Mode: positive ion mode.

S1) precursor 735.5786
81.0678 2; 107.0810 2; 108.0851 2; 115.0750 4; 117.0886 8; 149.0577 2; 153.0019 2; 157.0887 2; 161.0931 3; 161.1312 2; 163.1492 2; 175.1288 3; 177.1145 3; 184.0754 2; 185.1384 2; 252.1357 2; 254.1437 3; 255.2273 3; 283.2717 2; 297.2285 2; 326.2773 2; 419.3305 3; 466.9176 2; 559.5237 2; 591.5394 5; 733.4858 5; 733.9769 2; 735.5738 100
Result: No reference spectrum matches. Formula: undetermined. Low-mass fragments fit 161.1312 C12H17+, 115.0750 C6H11O2+, 107.0810 C3H11N2O2+. tR 12.0 min.

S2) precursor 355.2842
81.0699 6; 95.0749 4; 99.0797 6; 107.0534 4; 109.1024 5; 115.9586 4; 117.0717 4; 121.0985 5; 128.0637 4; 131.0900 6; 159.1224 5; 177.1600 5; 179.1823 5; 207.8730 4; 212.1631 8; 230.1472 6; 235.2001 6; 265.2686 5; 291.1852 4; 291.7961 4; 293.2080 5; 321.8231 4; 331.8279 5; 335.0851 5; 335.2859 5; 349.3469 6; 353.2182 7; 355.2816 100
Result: Ion formula probably C21H39O4+. tR 12.0 min.

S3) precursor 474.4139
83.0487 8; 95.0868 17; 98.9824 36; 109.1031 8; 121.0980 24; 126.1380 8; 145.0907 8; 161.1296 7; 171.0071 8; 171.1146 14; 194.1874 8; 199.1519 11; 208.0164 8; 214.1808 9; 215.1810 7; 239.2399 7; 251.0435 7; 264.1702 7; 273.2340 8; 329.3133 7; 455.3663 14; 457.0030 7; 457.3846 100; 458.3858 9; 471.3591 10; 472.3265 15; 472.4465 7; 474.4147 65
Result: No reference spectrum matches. Formula: undetermined. Precursor loses NH3 to 457.3846. tR 12.0 min.

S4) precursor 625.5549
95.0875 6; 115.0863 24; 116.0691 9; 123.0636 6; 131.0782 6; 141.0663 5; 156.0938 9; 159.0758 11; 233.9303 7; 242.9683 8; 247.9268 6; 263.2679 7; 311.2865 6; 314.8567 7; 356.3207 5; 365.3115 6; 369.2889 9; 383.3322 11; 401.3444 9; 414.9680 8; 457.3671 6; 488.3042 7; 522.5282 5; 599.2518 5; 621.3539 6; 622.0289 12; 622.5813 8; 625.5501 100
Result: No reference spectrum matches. Formula: undetermined. Low-mass fragments fit 116.0691 C5H10NO2+, 115.0863 C5H11N2O+. tR 12.1 min.

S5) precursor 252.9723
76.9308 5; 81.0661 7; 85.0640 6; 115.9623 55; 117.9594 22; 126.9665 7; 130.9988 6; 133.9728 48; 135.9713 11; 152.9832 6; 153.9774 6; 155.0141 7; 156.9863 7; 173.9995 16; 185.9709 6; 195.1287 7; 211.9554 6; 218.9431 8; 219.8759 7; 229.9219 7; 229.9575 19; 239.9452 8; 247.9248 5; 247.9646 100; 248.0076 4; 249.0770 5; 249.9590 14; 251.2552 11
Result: Likely inorganic or metal-containing ion. Estimated probability 0.80. tR 12.6 min.

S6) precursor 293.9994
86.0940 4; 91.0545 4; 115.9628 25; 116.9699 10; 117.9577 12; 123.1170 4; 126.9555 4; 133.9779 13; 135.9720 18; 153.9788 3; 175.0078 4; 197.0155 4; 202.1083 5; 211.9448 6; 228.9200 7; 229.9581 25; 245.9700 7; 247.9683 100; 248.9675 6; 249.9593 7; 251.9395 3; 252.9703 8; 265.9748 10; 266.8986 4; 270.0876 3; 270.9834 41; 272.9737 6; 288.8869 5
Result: Likely inorganic or metal-containing ion. Estimated probability 0.80. tR 12.6 min.

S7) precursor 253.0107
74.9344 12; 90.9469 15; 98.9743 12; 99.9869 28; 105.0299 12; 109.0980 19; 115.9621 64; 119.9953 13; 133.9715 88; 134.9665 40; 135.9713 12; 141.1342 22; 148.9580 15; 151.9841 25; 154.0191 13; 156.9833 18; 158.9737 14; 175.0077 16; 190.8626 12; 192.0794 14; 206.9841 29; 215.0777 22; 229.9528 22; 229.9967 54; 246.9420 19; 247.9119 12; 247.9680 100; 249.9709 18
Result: Likely inorganic or metal-containing ion. Estimated probability 0.65. tR 12.7 min.

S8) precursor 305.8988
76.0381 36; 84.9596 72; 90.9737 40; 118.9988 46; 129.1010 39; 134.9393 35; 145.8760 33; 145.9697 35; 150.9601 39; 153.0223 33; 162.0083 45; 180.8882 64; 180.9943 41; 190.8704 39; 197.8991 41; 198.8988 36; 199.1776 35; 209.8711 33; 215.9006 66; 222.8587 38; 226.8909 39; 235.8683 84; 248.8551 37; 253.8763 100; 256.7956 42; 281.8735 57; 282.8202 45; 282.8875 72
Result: Likely inorganic or metal-containing ion. Estimated probability 0.65. tR 12.7 min.

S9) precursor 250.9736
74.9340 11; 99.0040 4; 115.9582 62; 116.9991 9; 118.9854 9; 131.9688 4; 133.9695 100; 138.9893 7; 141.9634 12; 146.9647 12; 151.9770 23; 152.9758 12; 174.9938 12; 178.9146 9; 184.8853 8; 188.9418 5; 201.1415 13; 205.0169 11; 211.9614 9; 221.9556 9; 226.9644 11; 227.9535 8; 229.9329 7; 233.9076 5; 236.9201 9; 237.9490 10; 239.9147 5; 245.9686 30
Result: Likely inorganic or metal-containing ion. Estimated probability 0.80. tR 12.8 min.

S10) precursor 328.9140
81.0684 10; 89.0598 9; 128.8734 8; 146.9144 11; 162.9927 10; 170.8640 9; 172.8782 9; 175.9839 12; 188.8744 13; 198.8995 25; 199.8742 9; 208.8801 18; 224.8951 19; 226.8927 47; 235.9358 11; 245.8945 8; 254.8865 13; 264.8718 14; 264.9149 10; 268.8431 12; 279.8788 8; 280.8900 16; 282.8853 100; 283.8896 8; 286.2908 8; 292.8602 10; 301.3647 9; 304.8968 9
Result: Likely inorganic or metal-containing ion. Estimated probability 0.65. tR 13.0 min.

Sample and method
Organism or sample type: Homo sapiens
MS platform: maXis
Study design: Stool or swab samples from American Gut Project participants were compared by dietary plant diversity: people eating more than 30 types of plants per week versus fewer than 10. Untargeted LC-MS data were processed with MZmine for feature-based molecular networking.
This injection: method: maXis QTOF LC-MS; treatment: diet with more than 30 types of plants
Title: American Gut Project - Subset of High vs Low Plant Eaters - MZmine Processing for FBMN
